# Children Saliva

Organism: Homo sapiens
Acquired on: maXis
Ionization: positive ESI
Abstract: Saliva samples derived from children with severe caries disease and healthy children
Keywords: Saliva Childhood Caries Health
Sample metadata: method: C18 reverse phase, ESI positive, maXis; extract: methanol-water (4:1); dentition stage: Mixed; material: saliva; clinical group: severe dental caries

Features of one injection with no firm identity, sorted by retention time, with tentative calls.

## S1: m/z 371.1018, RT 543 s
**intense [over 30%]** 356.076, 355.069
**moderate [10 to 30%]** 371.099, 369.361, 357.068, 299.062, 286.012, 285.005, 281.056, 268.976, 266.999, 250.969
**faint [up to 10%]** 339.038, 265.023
Likely siloxane background ion. This scan alone may not settle the call.

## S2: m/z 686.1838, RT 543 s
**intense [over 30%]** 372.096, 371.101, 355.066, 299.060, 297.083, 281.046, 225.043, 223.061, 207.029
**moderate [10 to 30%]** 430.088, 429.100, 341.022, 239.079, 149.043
Likely siloxane background ion. This scan alone may not settle the call.

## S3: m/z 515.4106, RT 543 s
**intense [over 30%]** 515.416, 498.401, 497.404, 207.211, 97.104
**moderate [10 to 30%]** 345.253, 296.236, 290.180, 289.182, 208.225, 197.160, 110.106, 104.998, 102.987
No confident match or formula.

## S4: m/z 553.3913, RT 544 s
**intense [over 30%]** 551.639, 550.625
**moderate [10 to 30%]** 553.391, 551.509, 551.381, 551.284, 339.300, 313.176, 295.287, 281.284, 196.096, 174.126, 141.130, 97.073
Tentative composition C33H54NaO5+. This scan alone may not settle the call. Much of the strong signal is not assigned to this ion.

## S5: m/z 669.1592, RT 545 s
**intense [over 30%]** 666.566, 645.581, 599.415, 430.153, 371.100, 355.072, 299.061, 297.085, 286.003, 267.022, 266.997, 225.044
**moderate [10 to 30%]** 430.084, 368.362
Likely siloxane background ion. This scan alone may not settle the call.

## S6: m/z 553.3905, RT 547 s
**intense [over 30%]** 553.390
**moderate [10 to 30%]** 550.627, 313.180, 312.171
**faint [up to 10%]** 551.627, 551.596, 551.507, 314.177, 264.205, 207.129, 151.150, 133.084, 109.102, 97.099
Ion C30H58NaO5S+, likely [M+Na]+ of C30H58O5S; structure open.
Fragment ions: 553.390 C30H58NaO5S+ precursor | 313.180 C15H30NaO3S+ | 109.102 C8H13+
Ranked candidates for C30H58O5S [M+Na]+: 0.19 Didodecyl 3,3'-sulphinylbispropionate, CCCCCCCCCCCCOC(=O)CC[S+]([O-])CCC(=O)OCCCCCCCCCCCC | 0.06 CCCCCCCCCCCCC(C(=O)OC)S(=O)C(CCCCCCCCCCCC)C(=O)OC (in silico) | 0.03 COC(=O)CCCCCCCCCCCCCS(=O)CCCCCCCCCCCCCC(=O)OC (in silico) | 0.72 other

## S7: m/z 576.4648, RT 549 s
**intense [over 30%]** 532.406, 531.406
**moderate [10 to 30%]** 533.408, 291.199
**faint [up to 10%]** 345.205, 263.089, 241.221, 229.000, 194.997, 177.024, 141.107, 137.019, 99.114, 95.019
Tentative composition C32H66NO5S+. This scan alone may not settle the call.
Fragment ions: 532.406 C29H58NO5S+ | 531.406 C30H59O5S+ | 291.199 C15H31O3S+

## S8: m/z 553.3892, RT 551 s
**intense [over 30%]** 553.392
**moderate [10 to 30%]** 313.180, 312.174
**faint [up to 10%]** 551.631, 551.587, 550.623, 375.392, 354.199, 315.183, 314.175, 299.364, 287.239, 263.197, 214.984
Ion C30H58NaO5S+, likely [M+Na]+ of C30H58O5S; structure open. This scan alone may not settle the call.
Fragment ions: 553.392 C30H58NaO5S+ precursor | 313.180 C15H30NaO3S+ | 287.239 C17H35OS+ | 263.197 C15H28NaO2+
Ranked candidates for C30H58O5S [M+Na]+: 0.14 Didodecyl 3,3'-sulphinylbispropionate, CCCCCCCCCCCCOC(=O)CC[S+]([O-])CCC(=O)OCCCCCCCCCCCC | 0.04 CCCCCCCCCCCCC(C(=O)OC)S(=O)C(CCCCCCCCCCCC)C(=O)OC (in silico) | 0.82 other
